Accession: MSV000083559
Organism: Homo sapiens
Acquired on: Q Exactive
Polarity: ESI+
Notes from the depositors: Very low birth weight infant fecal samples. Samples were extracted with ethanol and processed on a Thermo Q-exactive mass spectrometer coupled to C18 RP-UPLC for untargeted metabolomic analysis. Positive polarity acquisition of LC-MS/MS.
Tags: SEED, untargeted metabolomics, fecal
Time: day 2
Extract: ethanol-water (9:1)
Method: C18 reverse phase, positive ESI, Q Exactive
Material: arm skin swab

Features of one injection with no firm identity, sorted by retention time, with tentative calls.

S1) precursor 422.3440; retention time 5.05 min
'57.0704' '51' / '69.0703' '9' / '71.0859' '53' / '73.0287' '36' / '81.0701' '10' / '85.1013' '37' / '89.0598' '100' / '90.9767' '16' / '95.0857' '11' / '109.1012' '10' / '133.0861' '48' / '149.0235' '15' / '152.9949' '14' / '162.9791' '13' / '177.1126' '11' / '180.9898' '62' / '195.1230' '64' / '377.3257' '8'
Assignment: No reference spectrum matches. No confident formula. Low-mass fragments fit 109.1012 C8H13+, 95.0857 C7H11+, 89.0598 C4H9O2+, 85.1013 C6H13+, 81.0701 C6H9+, 73.0287 C3H5O2+, 71.0859 C5H11+, 69.0703 C5H9+, 57.0704 C4H9+.

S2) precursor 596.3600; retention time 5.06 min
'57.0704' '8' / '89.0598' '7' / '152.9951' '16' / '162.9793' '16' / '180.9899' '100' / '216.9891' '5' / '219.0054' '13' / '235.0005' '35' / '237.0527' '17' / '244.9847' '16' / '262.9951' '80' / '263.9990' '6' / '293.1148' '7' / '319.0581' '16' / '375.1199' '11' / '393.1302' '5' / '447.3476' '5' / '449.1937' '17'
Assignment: C28H55NO10P+; most likely C28H51O10P as [M+NH4]+. No structure assigned. Confidence 0.79.
Ranked candidates for C28H51O10P [M+NH4]+: 0.16 CCCCOC(=O)CC(C(=O)OCCCC)P(=O)(OCCCC)C(CC(=O)OCCCC)C(=O)OCCCC (in silico) | 0.84 something else
Fragment ions: m/z 319.0581 C12H16O8P+ | m/z 293.1148 C12H22O6P+ | m/z 262.9951 C8H8O8P+ | m/z 244.9847 C8H6O7P+ | m/z 237.0527 C8H14O6P+ | m/z 235.0005 C7H8O7P+ | m/z 219.0054 C7H8O6P+ | m/z 216.9891 C7H6O6P+ | m/z 180.9899 C4H6O6P+ | m/z 162.9793 C4H4O5P+ | m/z 152.9951 C3H6O5P+ | m/z 89.0598 C4H9O2+ | m/z 57.0704 C4H9+

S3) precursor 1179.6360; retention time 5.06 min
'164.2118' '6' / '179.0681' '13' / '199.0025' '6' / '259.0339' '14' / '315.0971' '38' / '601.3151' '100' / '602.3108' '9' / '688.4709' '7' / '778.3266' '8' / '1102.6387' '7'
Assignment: Ion formula probably C56H102NaO20P2+. Another ion of the same compound would help confirm this. Much of the strong signal is not assigned to this ion.

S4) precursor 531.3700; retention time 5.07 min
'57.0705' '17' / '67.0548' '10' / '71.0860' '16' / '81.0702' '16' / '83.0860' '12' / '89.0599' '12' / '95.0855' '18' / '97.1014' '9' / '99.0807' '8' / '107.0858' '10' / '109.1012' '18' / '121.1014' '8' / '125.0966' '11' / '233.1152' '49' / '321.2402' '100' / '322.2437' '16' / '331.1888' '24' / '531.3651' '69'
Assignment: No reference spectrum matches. No confident formula. Low-mass fragments fit 109.1012 C8H13+, 107.0858 C8H11+, 97.1014 C7H13+, 95.0855 C7H11+, 89.0599 C4H9O2+, 83.0860 C6H11+, 81.0702 C6H9+, 71.0860 C5H11+, 67.0548 C5H7+, 57.0705 C4H9+.

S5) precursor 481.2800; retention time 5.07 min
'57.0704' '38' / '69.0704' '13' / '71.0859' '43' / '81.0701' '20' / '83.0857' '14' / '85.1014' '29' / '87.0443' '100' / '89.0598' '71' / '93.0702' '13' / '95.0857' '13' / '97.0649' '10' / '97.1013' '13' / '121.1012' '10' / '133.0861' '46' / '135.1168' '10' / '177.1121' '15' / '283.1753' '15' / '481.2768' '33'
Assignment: C24H42NaO8+; most likely C24H42O8 as [M+Na]+. No structure assigned. Another ion of the same compound would help confirm this. Confidence 0.72.
Fragment ions: m/z 481.2768 C24H42NaO8+ (precursor) | m/z 283.1753 C12H27O7+ loss of C12H15NaO | m/z 177.1121 C8H17O4+ | m/z 135.1168 C10H15+ | m/z 133.0861 C6H13O3+ | m/z 97.1013 C7H13+ | m/z 97.0649 C6H9O+ | m/z 95.0857 C7H11+ | m/z 93.0702 C7H9+ | m/z 89.0598 C4H9O2+ | m/z 87.0443 C4H7O2+ | m/z 85.1014 C6H13+ | m/z 83.0857 C6H11+ | m/z 81.0701 C6H9+ | m/z 71.0859 C5H11+ | m/z 69.0704 C5H9+ | m/z 57.0704 C4H9+

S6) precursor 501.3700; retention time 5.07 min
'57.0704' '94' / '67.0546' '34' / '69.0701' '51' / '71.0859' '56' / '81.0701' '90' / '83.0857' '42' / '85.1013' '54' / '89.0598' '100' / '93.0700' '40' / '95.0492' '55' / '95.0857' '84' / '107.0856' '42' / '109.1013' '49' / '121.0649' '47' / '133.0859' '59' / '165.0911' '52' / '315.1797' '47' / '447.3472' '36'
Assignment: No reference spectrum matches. No confident formula. Low-mass fragments fit 109.1013 C8H13+, 107.0856 C8H11+, 95.0857 C7H11+, 93.0700 C7H9+, 89.0598 C4H9O2+, 85.1013 C6H13+, 83.0857 C6H11+, 81.0701 C6H9+, 71.0859 C5H11+, 69.0701 C5H9+, 67.0546 C5H7+, 57.0704 C4H9+.

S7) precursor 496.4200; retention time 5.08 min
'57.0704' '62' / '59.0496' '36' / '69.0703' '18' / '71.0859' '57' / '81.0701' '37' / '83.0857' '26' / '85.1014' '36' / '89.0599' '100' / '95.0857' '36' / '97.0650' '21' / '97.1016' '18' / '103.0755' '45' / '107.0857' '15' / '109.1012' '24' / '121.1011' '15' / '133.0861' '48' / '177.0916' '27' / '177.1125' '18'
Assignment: Tentatively 3,6,9,12,15,18-Hexaoxadotriacontan-1-ol, CCCCCCCCCCCCCCOCCOCCOCCOCCOCCOCCO or a related isomer (C26H54O7, [M+NH4]+). Confidence 0.62.
Ranked candidates for C26H54O7 [M+NH4]+: 0.62 3,6,9,12,15,18-Hexaoxadotriacontan-1-ol, CCCCCCCCCCCCCCOCCOCCOCCOCCOCCOCCO | 0.38 something else
Fragment ions: m/z 177.0916 C11H13O2+ | m/z 109.1012 C8H13+ | m/z 107.0857 C8H11+ | m/z 103.0755 C5H11O2+ | m/z 97.1016 C7H13+ | m/z 97.0650 C6H9O+ | m/z 95.0857 C7H11+ | m/z 85.1014 C6H13+ | m/z 83.0857 C6H11+ | m/z 81.0701 C6H9+ | m/z 71.0859 C5H11+ | m/z 69.0703 C5H9+ | m/z 59.0496 C3H7O+ | m/z 57.0704 C4H9+

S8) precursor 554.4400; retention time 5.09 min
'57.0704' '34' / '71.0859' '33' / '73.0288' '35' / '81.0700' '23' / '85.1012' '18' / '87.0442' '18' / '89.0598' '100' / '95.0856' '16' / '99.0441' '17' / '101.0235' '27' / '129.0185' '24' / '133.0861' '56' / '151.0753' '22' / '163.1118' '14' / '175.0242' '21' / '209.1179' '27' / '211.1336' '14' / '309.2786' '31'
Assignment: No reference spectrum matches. No confident formula. Low-mass fragments fit 101.0235 C4H5O3+, 95.0856 C7H11+, 89.0598 C4H9O2+, 87.0442 C4H7O2+, 85.1012 C6H13+, 81.0700 C6H9+, 73.0288 C3H5O2+, 71.0859 C5H11+, 57.0704 C4H9+.

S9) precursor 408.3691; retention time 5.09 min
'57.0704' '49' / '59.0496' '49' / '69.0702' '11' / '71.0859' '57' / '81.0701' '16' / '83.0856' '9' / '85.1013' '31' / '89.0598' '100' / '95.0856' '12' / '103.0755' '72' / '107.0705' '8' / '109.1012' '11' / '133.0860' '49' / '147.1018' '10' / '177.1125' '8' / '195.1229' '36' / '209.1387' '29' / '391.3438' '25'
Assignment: Tentatively 1-[2-[2-[2-(2-methoxyethoxy)ethoxy]ethoxy]ethoxy]tridecane, CCCCCCCCCCCCCOCCOCCOCCOCCOC or a related isomer (C22H46O5, [M+NH4]+). Confidence 0.69.
Ranked candidates for C22H46O5 [M+NH4]+: 0.69 1-[2-[2-[2-(2-methoxyethoxy)ethoxy]ethoxy]ethoxy]tridecane, CCCCCCCCCCCCCOCCOCCOCCOCCOC | 0.05 2-[2-[2-(2-tetradecoxyethoxy)ethoxy]ethoxy]ethanol, CCCCCCCCCCCCCCOCCOCCOCCOCCO | 0.26 something else
Fragment ions: m/z 391.3438 C22H47O5+ loss of NH3 | m/z 209.1387 C9H21O5+ loss of C13H29N | m/z 195.1229 C8H19O5+ | m/z 147.1018 C7H15O3+ | m/z 109.1012 C8H13+ | m/z 107.0705 C4H11O3+ | m/z 103.0755 C5H11O2+ | m/z 95.0856 C7H11+ | m/z 85.1013 C6H13+ | m/z 83.0856 C6H11+ | m/z 81.0701 C6H9+ | m/z 71.0859 C5H11+ | m/z 69.0702 C5H9+ | m/z 59.0496 C3H7O+ | m/z 57.0704 C4H9+

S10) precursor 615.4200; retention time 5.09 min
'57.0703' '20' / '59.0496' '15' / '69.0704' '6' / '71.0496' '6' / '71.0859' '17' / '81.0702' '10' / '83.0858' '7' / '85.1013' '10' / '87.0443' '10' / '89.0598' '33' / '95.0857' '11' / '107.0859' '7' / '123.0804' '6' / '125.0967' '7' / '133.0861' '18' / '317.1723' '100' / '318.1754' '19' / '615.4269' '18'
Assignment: C35H60NaO7+; most likely C35H60O7 as [M+Na]+. No structure assigned. This scan alone may not settle the call. Confidence 0.84.
Fragment ions: m/z 615.4269 C35H60NaO7+ (precursor) | m/z 317.1723 C17H26NaO4+ | m/z 107.0859 C8H11+ | m/z 95.0857 C7H11+ | m/z 87.0443 C4H7O2+ | m/z 85.1013 C6H13+ | m/z 83.0858 C6H11+ | m/z 81.0702 C6H9+ | m/z 71.0859 C5H11+ | m/z 71.0496 C4H7O+ | m/z 69.0704 C5H9+ | m/z 59.0496 C3H7O+ | m/z 57.0703 C4H9+

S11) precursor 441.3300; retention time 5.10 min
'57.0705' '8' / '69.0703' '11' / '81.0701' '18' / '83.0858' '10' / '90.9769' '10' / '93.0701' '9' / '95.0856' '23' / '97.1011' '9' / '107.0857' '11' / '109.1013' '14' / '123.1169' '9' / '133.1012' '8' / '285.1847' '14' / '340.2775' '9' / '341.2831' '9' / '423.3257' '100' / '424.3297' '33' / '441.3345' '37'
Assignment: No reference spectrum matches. No confident formula. Low-mass fragments fit 133.1012 C10H13+, 123.1169 C9H15+, 109.1013 C8H13+, 107.0857 C8H11+, 97.1011 C7H13+, 95.0856 C7H11+, 93.0701 C7H9+, 83.0858 C6H11+, 81.0701 C6H9+, 69.0703 C5H9+, 57.0705 C4H9+.

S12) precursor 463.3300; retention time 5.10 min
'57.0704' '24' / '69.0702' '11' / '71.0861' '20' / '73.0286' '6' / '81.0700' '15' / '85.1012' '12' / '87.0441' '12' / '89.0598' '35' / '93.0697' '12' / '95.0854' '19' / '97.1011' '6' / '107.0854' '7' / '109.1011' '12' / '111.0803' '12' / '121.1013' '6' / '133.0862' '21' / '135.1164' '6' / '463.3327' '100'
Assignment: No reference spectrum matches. No confident formula. Low-mass fragments fit 135.1164 C10H15+, 109.1011 C8H13+, 107.0854 C8H11+, 97.1011 C7H13+, 95.0854 C7H11+, 93.0697 C7H9+, 89.0598 C4H9O2+, 87.0441 C4H7O2+, 85.1012 C6H13+, 81.0700 C6H9+, 73.0286 C3H5O2+, 71.0861 C5H11+, 69.0702 C5H9+, 57.0704 C4H9+.

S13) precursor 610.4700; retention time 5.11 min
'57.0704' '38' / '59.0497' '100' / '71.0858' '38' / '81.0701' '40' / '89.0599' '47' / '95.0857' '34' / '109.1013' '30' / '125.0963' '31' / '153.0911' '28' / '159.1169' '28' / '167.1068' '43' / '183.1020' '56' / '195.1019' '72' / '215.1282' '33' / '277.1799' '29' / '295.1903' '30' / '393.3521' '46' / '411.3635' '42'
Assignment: Ion formula probably C35H64NO7+. Confidence 0.54.
Ranked candidates for C35H60O7 [M+NH4]+: 0.20 CCCCCCCCCCCCC(O)C1CCC(C(O)CCCCC(=O)CC2CCCC(CC3=CC(C)OC3=O)O2)O1 | 0.05 CCCCCCCCC(O)C1CCC(C2CCC(C(O)CCCCC(=O)CCCCCCCC3=CC(C)OC3=O)O2)O1 | 0.75 something else
Fragment ions: m/z 295.1903 C17H27O4+ | m/z 277.1799 C17H25O3+ | m/z 215.1282 C11H19O4+ | m/z 195.1019 C11H15O3+ | m/z 183.1020 C10H15O3+ | m/z 167.1068 C10H15O2+ | m/z 159.1169 C12H15+ | m/z 153.0911 C9H13O2+ | m/z 109.1013 C8H13+ | m/z 95.0857 C7H11+ | m/z 81.0701 C6H9+ | m/z 71.0858 C5H11+ | m/z 59.0497 C3H7O+ | m/z 57.0704 C4H9+

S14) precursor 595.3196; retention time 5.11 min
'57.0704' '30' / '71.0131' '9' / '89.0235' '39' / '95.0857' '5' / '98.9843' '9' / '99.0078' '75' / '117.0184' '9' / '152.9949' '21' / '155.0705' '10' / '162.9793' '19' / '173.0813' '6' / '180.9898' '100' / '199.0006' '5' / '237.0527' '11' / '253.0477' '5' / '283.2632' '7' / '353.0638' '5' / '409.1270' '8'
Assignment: Ion formula probably C28H52O11P+. Confidence 0.65.
Fragment ions: m/z 409.1270 C16H26O10P+ loss of C12H26O | m/z 353.0638 C12H18O10P+ | m/z 283.2632 C18H35O2+ | m/z 253.0477 C8H14O7P+ | m/z 237.0527 C8H14O6P+ | m/z 199.0006 C4H8O7P+ | m/z 180.9898 C4H6O6P+ | m/z 173.0813 C8H13O4+ | m/z 162.9793 C4H4O5P+ | m/z 155.0705 C8H11O3+ | m/z 152.9949 C3H6O5P+ | m/z 117.0184 C4H5O4+ | m/z 99.0078 C4H3O3+ | m/z 98.9843 H4O4P+ | m/z 95.0857 C7H11+ | m/z 89.0235 C3H5O3+ | m/z 71.0131 C3H3O2+ | m/z 57.0704 C4H9+

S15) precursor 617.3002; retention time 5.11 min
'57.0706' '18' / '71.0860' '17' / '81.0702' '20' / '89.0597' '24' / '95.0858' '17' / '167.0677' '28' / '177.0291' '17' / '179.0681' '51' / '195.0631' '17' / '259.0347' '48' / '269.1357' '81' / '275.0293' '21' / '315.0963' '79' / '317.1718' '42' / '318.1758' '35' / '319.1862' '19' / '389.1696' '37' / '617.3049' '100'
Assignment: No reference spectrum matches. No confident formula. Low-mass fragments fit 95.0858 C7H11+, 89.0597 C4H9O2+, 81.0702 C6H9+, 71.0860 C5H11+, 57.0706 C4H9+.

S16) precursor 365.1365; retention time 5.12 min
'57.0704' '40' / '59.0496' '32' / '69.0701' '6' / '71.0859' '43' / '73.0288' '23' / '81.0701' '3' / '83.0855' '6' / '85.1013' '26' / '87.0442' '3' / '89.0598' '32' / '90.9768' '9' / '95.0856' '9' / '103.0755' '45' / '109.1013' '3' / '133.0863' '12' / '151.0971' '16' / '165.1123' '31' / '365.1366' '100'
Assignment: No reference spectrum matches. Candidate ion formulas, none certain: C22H21O5+ (score 0.22, explains 94%). Low-mass fragments fit 109.1013 C8H13+, 95.0856 C7H11+, 89.0598 C4H9O2+, 87.0442 C4H7O2+, 85.1013 C6H13+, 83.0855 C6H11+, 81.0701 C6H9+, 73.0288 C3H5O2+, 71.0859 C5H11+, 69.0701 C5H9+, 59.0496 C3H7O+, 57.0704 C4H9+.

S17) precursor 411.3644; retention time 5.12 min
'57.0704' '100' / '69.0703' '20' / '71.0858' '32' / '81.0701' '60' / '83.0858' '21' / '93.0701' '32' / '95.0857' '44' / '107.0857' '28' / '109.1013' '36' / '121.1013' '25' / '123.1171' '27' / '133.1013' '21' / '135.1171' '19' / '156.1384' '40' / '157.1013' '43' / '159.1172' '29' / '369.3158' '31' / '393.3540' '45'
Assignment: Ion formula probably C29H47O+. This scan alone may not settle the call. Confidence 0.88.
Fragment ions: m/z 393.3540 C29H45+ loss of H2O | m/z 369.3158 C26H41O+ loss of C3H6 | m/z 159.1172 C12H15+ | m/z 157.1013 C12H13+ | m/z 135.1171 C10H15+ | m/z 133.1013 C10H13+ | m/z 123.1171 C9H15+ | m/z 109.1013 C8H13+ | m/z 107.0857 C8H11+ | m/z 95.0857 C7H11+ | m/z 93.0701 C7H9+ | m/z 83.0858 C6H11+ | m/z 81.0701 C6H9+ | m/z 71.0858 C5H11+ | m/z 69.0703 C5H9+ | m/z 57.0704 C4H9+

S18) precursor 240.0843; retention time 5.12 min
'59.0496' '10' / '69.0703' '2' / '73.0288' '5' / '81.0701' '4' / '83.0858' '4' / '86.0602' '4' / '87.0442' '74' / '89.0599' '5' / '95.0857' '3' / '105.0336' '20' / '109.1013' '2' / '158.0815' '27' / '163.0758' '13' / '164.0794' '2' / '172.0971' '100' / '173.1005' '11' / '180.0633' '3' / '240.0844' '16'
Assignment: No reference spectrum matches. No confident formula. Low-mass fragments fit 87.0442 C4H7O2+, 59.0496 C3H7O+.

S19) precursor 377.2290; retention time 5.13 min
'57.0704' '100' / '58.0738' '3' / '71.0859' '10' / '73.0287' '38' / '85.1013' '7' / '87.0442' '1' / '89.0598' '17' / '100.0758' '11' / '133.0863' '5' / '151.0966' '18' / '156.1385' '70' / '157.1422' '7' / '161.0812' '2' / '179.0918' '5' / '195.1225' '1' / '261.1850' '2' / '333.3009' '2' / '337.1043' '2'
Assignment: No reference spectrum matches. Candidate ion formulas, none certain: C17H33N2O7+ (score 0.31, explains 85%). Low-mass fragments fit 89.0598 C4H9O2+, 85.1013 C6H13+, 73.0287 C3H5O2+, 71.0859 C5H11+, 57.0704 C4H9+.

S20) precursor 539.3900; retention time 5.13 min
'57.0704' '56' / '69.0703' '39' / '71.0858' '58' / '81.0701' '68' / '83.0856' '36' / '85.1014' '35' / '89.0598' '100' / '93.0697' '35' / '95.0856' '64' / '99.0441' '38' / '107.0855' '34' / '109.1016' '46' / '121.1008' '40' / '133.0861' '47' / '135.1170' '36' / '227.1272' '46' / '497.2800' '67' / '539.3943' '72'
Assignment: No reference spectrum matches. No confident formula. Low-mass fragments fit 135.1170 C10H15+, 109.1016 C8H13+, 107.0855 C8H11+, 95.0856 C7H11+, 93.0697 C7H9+, 89.0598 C4H9O2+, 85.1014 C6H13+, 83.0856 C6H11+, 81.0701 C6H9+, 71.0858 C5H11+, 69.0703 C5H9+, 57.0704 C4H9+.

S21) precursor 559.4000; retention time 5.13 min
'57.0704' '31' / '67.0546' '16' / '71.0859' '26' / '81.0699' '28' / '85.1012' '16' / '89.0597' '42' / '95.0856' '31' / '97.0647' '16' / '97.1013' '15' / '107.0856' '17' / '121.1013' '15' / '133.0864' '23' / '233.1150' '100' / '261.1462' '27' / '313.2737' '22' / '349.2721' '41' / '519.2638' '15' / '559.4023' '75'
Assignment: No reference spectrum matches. No confident formula. Low-mass fragments fit 133.0864 C6H13O3+, 107.0856 C8H11+, 97.1013 C7H13+, 95.0856 C7H11+, 89.0597 C4H9O2+, 85.1012 C6H13+, 81.0699 C6H9+, 71.0859 C5H11+, 67.0546 C5H7+, 57.0704 C4H9+.

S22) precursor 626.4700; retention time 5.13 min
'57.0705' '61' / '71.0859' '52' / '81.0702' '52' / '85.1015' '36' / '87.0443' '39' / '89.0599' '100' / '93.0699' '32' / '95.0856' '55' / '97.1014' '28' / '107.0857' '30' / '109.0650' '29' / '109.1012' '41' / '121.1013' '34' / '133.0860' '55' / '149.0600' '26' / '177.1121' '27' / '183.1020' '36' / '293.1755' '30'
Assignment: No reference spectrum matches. No confident formula. Low-mass fragments fit 109.1012 C8H13+, 107.0857 C8H11+, 97.1014 C7H13+, 95.0856 C7H11+, 93.0699 C7H9+, 89.0599 C4H9O2+, 87.0443 C4H7O2+, 85.1015 C6H13+, 81.0702 C6H9+, 71.0859 C5H11+, 57.0705 C4H9+.

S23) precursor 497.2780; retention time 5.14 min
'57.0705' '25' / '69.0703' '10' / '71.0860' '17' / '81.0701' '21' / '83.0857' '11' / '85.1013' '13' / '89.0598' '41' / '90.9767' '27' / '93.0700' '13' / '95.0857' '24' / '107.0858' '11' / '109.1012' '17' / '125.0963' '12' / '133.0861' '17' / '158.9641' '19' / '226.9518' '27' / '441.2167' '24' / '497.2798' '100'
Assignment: C28H43NaO4P+; most likely C28H43O4P as [M+Na]+. No structure assigned. Another ion of the same compound would help confirm this. Confidence 0.75.
Fragment ions: m/z 497.2798 C28H43NaO4P+ (precursor) | m/z 441.2167 C24H35NaO4P+ loss of C4H8 | m/z 109.1012 C8H13+ | m/z 107.0858 C8H11+ | m/z 95.0857 C7H11+ | m/z 93.0700 C7H9+ | m/z 85.1013 C6H13+ | m/z 83.0857 C6H11+ | m/z 81.0701 C6H9+ | m/z 71.0860 C5H11+ | m/z 69.0703 C5H9+ | m/z 57.0705 C4H9+

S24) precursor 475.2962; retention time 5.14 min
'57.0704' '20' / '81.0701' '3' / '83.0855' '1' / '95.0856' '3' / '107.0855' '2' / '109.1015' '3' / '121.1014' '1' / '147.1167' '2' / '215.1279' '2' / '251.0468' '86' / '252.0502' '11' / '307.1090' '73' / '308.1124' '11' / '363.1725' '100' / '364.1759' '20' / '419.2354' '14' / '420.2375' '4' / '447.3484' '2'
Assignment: [M+H]+ of C28H43O4P; best candidate, uncertain: bis(2,4-ditert-butylphenyl) hydrogen phosphate, CC(C)(C)c1ccc(OP(=O)(O)Oc2ccc(C(C)(C)C)cc2C(C)(C)C)c(C(C)(C)C)c1. Confidence 0.57.
Ranked candidates for C28H43O4P [M+H]+: 0.57 bis(2,4-ditert-butylphenyl) hydrogen phosphate, CC(C)(C)c1ccc(OP(=O)(O)Oc2ccc(C(C)(C)C)cc2C(C)(C)C)c(C(C)(C)C)c1 | 0.43 something else
Fragment ions: m/z 419.2354 C24H36O4P+ loss of C4H8 | m/z 363.1725 C20H28O4P+ loss of C8H16 | m/z 307.1090 C16H20O4P+ loss of C12H24 | m/z 251.0468 C12H12O4P+ | m/z 57.0704 C4H9+

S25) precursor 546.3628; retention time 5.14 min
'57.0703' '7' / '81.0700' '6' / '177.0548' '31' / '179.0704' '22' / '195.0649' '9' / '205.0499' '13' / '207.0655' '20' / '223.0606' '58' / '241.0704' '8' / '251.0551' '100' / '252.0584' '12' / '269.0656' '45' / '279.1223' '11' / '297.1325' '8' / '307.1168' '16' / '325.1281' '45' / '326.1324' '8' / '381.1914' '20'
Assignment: C28H52NO9+; most likely C28H48O9 as [M+NH4]+. No structure assigned. Confidence 0.88.
Fragment ions: m/z 297.1325 C15H21O6+ | m/z 279.1223 C15H19O5+ | m/z 269.0656 C12H13O7+ | m/z 251.0551 C12H11O6+ | m/z 241.0704 C11H13O6+ | m/z 223.0606 C11H11O5+ | m/z 207.0655 C11H11O4+ | m/z 205.0499 C11H9O4+ | m/z 195.0649 C10H11O4+ | m/z 179.0704 C10H11O3+ | m/z 177.0548 C10H9O3+ | m/z 81.0700 C6H9+ | m/z 57.0703 C4H9+
